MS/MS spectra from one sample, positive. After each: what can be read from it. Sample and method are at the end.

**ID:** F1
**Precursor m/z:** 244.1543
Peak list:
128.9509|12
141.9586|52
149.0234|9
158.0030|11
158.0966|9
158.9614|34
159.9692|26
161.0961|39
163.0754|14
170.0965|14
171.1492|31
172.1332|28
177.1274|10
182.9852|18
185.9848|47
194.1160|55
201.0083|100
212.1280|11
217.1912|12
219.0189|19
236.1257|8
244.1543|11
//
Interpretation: Ion formula C12H22NO4+; adduct and structure open. A better scan would help confirm this. Some main peaks are unassigned, so the spectrum may be mixed.

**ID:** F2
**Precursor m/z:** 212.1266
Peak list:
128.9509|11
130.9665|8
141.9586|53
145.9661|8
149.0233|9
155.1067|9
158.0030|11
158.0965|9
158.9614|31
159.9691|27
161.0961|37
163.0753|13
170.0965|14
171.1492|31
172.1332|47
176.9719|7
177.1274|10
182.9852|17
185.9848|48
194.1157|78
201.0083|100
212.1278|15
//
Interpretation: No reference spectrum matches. No formula scored well. Neutral losses: H2O to 194.1157. Fragments with one fitting formula: 155.1067 C9H15O2+.

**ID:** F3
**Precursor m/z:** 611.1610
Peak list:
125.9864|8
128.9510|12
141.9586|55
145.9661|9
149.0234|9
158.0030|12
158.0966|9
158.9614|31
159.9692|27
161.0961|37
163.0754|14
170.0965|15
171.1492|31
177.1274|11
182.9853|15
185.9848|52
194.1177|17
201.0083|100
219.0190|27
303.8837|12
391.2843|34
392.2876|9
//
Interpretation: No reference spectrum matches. No formula scored well. Fragments with one fitting formula: 171.1492 C9H19N2O+, 170.0965 C12H12N+, 161.0961 C11H13O+, 158.0966 C11H12N+, 149.0234 C8H5O3+.

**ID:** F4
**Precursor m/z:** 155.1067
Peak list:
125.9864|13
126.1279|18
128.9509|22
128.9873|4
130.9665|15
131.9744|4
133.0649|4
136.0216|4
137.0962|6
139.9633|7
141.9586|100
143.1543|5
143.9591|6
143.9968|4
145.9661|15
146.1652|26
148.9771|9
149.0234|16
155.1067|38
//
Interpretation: Ion formula C9H15O2+; adduct and structure open. Another ion of the same compound would help confirm this. Some main peaks are unassigned, so the spectrum may be mixed.

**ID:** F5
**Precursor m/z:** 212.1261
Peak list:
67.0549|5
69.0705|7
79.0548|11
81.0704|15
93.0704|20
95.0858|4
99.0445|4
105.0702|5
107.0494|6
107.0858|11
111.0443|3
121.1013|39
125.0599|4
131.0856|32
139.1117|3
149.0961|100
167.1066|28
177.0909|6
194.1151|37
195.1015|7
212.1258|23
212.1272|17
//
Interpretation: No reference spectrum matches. No formula scored well. Neutral losses: H2O to 194.1151. Fragments with one fitting formula: 69.0705 C5H9+. Energy setting: 30.

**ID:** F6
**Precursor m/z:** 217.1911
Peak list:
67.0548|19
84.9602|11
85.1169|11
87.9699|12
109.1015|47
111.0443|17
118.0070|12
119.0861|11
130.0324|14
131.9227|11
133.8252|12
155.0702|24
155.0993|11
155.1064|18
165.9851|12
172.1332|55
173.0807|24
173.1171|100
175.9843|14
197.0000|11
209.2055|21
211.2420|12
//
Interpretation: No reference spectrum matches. No formula scored well. Neutral losses: C2H7N to 172.1332. Fragments with one fitting formula: 109.1015 C8H13+. Energy setting: 30.

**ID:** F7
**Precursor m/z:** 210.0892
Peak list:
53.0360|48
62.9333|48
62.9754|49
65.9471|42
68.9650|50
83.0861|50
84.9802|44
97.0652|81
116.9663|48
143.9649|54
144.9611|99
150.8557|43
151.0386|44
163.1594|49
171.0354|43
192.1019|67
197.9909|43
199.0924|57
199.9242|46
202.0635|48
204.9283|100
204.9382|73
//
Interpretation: Ion formula C9H17KNO2+; adduct and structure open. Another ion of the same compound would help confirm this. Some main peaks are unassigned, so the spectrum may be mixed. Energy setting: 30.

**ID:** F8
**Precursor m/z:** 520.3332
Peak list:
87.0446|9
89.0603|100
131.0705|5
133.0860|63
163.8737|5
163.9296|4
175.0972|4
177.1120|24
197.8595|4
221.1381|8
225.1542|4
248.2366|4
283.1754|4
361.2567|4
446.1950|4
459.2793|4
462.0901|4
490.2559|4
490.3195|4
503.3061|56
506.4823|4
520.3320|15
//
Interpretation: Likely undecaethylene glycol, OCCOCCOCCOCCOCCOCCOCCOCCOCCOCCOCCO (C22H46O12, [M+NH4]+). Likely class: Organooxygen compounds. (p = 0.88). Energy setting: 30.
Chance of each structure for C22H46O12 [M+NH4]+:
  undecaethylene glycol, OCCOCCOCCOCCOCCOCCOCCOCCOCCOCCOCCO, p=0.88
  other, p=0.12
Peaks:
  87.0446 C4H7O2+
  89.0603 C4H9O2+
  131.0705 C6H11O3+
  133.0860 C6H13O3+
  175.0972 C8H15O4+
  177.1120 C8H17O4+
  221.1381 C10H21O5+
  283.1754 C12H27O7+
  520.3320 precursor
